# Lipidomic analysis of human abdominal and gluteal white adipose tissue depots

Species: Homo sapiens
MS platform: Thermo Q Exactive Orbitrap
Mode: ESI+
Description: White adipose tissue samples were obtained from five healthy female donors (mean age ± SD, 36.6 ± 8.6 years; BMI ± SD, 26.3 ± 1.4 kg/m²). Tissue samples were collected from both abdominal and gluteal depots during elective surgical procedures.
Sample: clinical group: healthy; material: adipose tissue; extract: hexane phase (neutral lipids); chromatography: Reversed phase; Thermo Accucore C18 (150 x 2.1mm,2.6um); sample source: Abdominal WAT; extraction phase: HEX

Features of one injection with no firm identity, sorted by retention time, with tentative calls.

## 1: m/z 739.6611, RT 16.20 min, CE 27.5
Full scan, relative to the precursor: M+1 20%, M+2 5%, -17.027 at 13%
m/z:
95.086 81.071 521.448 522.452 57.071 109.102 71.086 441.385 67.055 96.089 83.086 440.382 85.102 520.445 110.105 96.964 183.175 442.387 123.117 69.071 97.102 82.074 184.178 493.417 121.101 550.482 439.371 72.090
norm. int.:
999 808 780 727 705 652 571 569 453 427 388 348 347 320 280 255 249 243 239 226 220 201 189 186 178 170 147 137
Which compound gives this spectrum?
Small ions: 109.102 C8H13+, 97.102 C7H13+, 95.086 C7H11+, 85.102 C6H13+, 83.086 C6H11+, 81.071 C6H9+, 71.086 C5H11+, 69.071 C5H9+, 67.055 C5H7+. No formula scored well. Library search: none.

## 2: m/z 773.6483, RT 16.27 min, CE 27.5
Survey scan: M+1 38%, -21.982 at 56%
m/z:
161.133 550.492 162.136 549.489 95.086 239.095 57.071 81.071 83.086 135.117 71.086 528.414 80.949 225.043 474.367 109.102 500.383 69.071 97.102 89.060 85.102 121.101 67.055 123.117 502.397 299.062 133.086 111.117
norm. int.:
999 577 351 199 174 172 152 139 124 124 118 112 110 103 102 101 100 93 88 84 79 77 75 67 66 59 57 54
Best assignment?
Tentative composition C48H86NO6+.

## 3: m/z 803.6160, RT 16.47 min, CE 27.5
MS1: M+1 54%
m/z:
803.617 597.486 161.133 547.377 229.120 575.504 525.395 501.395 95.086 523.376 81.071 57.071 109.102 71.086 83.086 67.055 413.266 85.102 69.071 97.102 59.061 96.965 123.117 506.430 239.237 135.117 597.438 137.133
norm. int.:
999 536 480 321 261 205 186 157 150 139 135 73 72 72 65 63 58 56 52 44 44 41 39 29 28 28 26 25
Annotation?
C50H84NaO6+; most likely C50H84O6 as [M+Na]+. No structure assigned. Likely class: Glycerolipids. Confidence 0.80.
Fragment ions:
57.071: C4H9+
67.055: C5H7+
69.071: C5H9+
71.086: C5H11+
81.071: C6H9+
83.086: C6H11+
85.102: C6H13+
95.086: C7H11+
97.102: C7H13+
109.102: C8H13+
137.133: C10H17+
161.133: C12H17+
229.120: C13H18NaO2+
239.237: C16H31O+
547.377: C34H52NaO4+
597.486: C37H66NaO4+
803.617: precursor

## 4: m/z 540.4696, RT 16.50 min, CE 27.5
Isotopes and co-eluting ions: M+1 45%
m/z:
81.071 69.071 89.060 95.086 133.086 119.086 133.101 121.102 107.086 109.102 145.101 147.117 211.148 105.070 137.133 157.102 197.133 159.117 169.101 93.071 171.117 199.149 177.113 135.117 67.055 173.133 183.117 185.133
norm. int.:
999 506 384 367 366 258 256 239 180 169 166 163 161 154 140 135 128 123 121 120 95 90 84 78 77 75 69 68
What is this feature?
Small ions: 173.133 C13H17+, 171.117 C13H15+, 169.101 C13H13+, 159.117 C12H15+, 157.102 C12H13+, 147.117 C11H15+, 145.101 C11H13+, 137.133 C10H17+, 133.101 C10H13+, 133.086 C6H13O3+, 119.086 C9H11+, 109.102 C8H13+, 107.086 C8H11+, 105.070 C8H9+, 95.086 C7H11+, 93.071 C7H9+, 89.060 C4H9O2+, 81.071 C6H9+, 69.071 C5H9+, 67.055 C5H7+. Commonly read as 133.086 (polyethylene glycol unit), 89.060 (polyethylene glycol unit), though other structures fit. No formula scored well. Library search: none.

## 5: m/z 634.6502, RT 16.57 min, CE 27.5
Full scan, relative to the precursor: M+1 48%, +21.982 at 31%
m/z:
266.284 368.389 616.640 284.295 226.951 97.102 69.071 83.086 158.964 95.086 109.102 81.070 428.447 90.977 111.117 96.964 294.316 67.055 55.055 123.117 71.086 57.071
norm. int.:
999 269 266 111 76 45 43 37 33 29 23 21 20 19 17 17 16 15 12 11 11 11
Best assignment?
Composition C42H84NO2+; not identified further.

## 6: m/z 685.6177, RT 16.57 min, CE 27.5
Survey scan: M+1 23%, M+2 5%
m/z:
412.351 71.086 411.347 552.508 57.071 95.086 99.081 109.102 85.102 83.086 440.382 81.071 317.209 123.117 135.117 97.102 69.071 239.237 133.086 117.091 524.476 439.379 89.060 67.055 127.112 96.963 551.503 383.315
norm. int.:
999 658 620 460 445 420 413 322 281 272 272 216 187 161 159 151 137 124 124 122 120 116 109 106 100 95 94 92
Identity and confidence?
Composition C41H82NO6+; not identified further. Likely class: Glycerolipids. The selected precursor is its M+1 isotope peak. Confidence 0.98.

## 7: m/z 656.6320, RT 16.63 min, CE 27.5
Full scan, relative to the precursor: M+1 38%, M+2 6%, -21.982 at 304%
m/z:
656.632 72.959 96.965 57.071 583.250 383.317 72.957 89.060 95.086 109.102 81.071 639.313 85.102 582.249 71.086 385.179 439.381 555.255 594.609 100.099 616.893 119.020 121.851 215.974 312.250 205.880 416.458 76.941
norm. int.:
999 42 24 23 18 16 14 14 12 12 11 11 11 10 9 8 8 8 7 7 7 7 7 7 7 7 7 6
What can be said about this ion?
Composition C42H83NNaO2+; not identified further. This ion alone may not settle the call.

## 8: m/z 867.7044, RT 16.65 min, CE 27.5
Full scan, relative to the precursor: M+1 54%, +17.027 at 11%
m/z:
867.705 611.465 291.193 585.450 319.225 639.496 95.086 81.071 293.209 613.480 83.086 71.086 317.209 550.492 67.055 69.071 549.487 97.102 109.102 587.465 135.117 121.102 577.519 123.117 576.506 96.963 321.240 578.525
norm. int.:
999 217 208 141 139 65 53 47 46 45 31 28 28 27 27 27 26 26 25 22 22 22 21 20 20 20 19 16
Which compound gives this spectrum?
Composition C53H96NaO7+; not identified further.
